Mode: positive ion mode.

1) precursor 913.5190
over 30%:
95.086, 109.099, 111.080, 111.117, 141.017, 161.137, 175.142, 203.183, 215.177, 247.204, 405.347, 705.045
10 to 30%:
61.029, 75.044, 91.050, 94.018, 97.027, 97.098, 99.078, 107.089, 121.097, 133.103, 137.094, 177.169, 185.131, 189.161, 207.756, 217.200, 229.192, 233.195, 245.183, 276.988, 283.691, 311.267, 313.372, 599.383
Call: Best ion formula, uncertain: C47H77O17+. Much of the strong signal is not assigned to this ion. tR 24.4 min.

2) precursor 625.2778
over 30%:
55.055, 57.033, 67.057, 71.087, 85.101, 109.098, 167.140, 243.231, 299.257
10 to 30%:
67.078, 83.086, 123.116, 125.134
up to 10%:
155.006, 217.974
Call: By mass alone: 125.134 C9H17+, 85.101 C6H13+, 83.086 C6H11+, 57.033 C3H5O+, 55.055 C4H7+. Ranked ion formulas (unconfirmed): C29H47NaO11P+ (83% of fragment height); C36H42NaO8+ (77% of fragment height). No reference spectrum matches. tR 24.4 min.

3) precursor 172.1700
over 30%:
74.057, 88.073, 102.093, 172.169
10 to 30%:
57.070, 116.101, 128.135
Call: Ion formula C10H22NO+; adduct and structure open. A better scan would help confirm this. tR 24.5 min.

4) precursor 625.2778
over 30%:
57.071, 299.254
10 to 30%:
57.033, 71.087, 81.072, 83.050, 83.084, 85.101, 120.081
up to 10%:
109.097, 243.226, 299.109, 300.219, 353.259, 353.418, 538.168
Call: By mass alone: 85.101 C6H13+, 83.084 C6H11+, 81.072 C6H9+, 57.071 C4H9+, 57.033 C3H5O+. No confident formula. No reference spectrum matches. tR 24.5 min.

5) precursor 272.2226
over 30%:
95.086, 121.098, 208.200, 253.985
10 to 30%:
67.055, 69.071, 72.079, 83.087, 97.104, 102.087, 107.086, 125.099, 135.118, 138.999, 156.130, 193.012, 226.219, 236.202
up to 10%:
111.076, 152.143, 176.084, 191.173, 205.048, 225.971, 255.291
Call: Ion formula C15H30NO3+; adduct and structure open. tR 24.5 min.

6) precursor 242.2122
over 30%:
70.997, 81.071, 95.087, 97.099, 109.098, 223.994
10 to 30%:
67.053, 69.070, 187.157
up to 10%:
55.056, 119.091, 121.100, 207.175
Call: Ion formula C14H28NO2+; adduct and structure open. Much of the strong signal is not assigned to this ion. tR 24.5 min.

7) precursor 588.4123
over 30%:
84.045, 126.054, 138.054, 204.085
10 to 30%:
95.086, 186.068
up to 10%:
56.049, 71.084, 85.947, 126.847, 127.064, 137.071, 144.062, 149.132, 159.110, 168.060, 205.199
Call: By mass alone: 84.045 C4H6NO+, 71.084 C5H11+, 56.049 C3H6N+. Commonly read as 84.045 (glutamate or glutamine fragment), though other structures fit. No confident formula. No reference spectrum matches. tR 24.5 min.

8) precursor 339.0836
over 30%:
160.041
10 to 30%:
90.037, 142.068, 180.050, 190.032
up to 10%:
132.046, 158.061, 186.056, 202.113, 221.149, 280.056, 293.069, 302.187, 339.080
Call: Ranked ion formulas (unconfirmed): C15H19N2O3S2+ (91% of fragment height). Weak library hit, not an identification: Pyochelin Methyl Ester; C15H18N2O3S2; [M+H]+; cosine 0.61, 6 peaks. tR 24.6 min.

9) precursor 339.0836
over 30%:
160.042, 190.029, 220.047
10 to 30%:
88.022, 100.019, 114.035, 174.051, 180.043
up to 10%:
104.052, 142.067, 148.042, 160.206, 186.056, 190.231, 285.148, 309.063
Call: No confident formula. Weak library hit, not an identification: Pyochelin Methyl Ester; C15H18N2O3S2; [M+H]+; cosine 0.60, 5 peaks. tR 24.6 min.

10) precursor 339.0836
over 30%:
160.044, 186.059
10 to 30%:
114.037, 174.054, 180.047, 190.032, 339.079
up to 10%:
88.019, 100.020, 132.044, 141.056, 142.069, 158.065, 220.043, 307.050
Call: Ion C15H19N2O3S2+, likely [M+H]+ of C15H18N2O3S2; structure open. Class: Carboxylic acids and derivatives. Confidence 0.96. tR 24.8 min.
Ranked candidates for C15H18N2O3S2 [M+H]+: 30% Pyochelin Methyl Ester, COC(=O)C1CSC(C2CSC(c3ccccc3O)=N2)N1C; 22% Thiazostatin B, CN1C(C2CSC(c3ccccc3O)=N2)SCC1(C)C(=O)O; 48% something else
Peaks: 114.037: C5H8NS+; 132.044: C8H6NO+; 160.044: C6H10NO2S+ (loss of C9H9NOS); 174.054: C10H8NO2+ (loss of C5H11NOS2); 180.047: C9H10NOS+ (loss of C6H9NO2S); 186.059: C8H12NO2S+ (loss of C7H7NOS); 190.032: C10H8NOS+ (loss of C5H11NO2S); 220.043: C11H10NO2S+ (loss of C4H9NOS); 339.079: precursor

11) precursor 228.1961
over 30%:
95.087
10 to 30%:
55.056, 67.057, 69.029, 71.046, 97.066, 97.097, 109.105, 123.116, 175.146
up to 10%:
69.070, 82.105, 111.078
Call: Ion formula C13H26NO2+; adduct and structure open. A better scan would help confirm this. Confidence 0.98. tR 24.8 min.
Peaks: 69.070: C5H9+ (loss of C8H17NO2); 95.087: C7H11+ (loss of C6H15NO2); 97.066: C6H9O+ (loss of C7H17NO); 123.116: C9H15+ (loss of C4H11NO2); 175.146: C13H19+ (loss of 2 H2O + NH3)

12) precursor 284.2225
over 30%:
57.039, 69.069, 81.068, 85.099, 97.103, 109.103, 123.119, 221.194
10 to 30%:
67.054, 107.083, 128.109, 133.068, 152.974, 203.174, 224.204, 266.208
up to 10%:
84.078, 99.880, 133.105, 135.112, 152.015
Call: Best ion formula, uncertain: C16H30NO3+. Much of the strong signal is not assigned to this ion. tR 24.9 min.

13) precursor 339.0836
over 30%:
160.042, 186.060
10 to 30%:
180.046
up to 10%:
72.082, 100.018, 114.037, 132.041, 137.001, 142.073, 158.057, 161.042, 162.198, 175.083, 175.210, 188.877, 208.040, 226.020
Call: [M+H]+ of C15H18N2O3S2; probably Pyochelin Methyl Ester, COC(=O)C1CSC(C2CSC(c3ccccc3O)=N2)N1C or a near isomer. Confidence 0.79. tR 25.0 min.
Ranked candidates for C15H18N2O3S2 [M+H]+: 14% Pyochelin Methyl Ester, COC(=O)C1CSC(C2CSC(c3ccccc3O)=N2)N1C; 14% Thiazostatin B, CN1C(C2CSC(c3ccccc3O)=N2)SCC1(C)C(=O)O; 72% something else
Peaks: 72.082: C4H10N+; 160.042: C6H10NO2S+ (loss of C9H9NOS); 161.042: C10H9S+ (loss of C5H10N2O3S); 186.060: C8H12NO2S+ (loss of C7H7NOS); 208.040: C10H10NO2S+ (loss of C5H9NOS)

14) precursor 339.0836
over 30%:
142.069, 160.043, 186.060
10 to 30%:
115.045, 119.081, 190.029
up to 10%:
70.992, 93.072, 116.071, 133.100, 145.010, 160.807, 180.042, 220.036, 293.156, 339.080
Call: [M+H]+ of C15H18N2O3S2; probably Pyochelin Methyl Ester, COC(=O)C1CSC(C2CSC(c3ccccc3O)=N2)N1C or a near isomer. A better scan would help confirm this. Confidence 0.77. tR 25.0 min.
Ranked candidates for C15H18N2O3S2 [M+H]+: 27% Pyochelin Methyl Ester, COC(=O)C1CSC(C2CSC(c3ccccc3O)=N2)N1C; 17% Thiazostatin B, CN1C(C2CSC(c3ccccc3O)=N2)SCC1(C)C(=O)O; 56% something else
Peaks: 119.081: C4H11N2O2+; 142.069: C7H12NS+ (loss of C8H7NO3S); 160.043: C6H10NO2S+ (loss of C9H9NOS); 339.080: precursor

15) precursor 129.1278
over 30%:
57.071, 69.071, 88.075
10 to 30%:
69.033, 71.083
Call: Ion C8H17O+, likely [M+H]+ of C8H16O; structure open. Confidence 0.94. tR 25.0 min.
Ranked candidates for C8H16O [M+H]+: 41% Octanal, CCCCCCCC=O; 11% 2-Ethylhexanal, CCCCC(C=O)CC; 5% 3,5-Dimethylhexanal, CC(C)CC(C)CC=O; 43% something else
Peaks: 57.071: C4H9+ (loss of C4H8O); 69.071: C5H9+ (loss of C3H8O)

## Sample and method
Organism or sample type: Streptomyces sp.
Acquired on: 6530A Q-TOF LC/MS
Study design: Extracts of environmental Streptomyces and Nocardia actinobacterial isolates from Mexico were profiled by LC-MS/MS for natural products discovery. The design is a survey of isolates without treatment groups.
Preparation in this study: Bacterial extracts at 300 ng/uL, 2 uL injection, reverse phase C18 LC, positive electrospray ionization on an Agilent 6530A Q-TOF.
Latitude and longitude as deposited: 18.06 N, 89.48 W
Study: Mexican Actinobacterial Isolates
